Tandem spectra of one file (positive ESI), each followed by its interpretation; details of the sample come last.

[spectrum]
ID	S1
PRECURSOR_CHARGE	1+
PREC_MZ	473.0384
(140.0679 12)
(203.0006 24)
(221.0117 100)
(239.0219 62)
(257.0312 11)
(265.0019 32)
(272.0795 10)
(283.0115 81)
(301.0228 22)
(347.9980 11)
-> No confident formula. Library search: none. Elutes at 100 s.

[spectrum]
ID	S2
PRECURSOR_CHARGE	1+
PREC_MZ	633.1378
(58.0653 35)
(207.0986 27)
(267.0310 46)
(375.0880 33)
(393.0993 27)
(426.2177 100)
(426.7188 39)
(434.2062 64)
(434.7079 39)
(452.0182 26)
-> By mass alone: 58.0653 C3H8N+. No confident formula. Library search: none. Elutes at 273 s.

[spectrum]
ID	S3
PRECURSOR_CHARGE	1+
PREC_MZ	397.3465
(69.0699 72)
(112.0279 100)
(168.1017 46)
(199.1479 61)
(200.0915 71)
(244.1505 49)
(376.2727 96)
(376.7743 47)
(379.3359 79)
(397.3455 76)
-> Ion formula C28H45O+; adduct and structure open. Estimated probability 1.00. Elutes at 481 s.
Peak formulas, by exact mass: 397.3455: C28H45O+ (precursor); 379.3359: C28H43+ (H2O lost); 199.1479: C15H19+; 69.0699: C5H9+

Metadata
Species: Alternaria
Acquired on: Q Exactive
Preparation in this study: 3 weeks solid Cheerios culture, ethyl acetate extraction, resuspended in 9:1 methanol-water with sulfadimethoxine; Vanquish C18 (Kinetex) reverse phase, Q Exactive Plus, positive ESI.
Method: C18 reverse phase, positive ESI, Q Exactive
Extract: ethyl acetate
Material: fungal culture extract
Time: 3 weeks
Project: Chemical and Genetic Fungal Diversity
Repository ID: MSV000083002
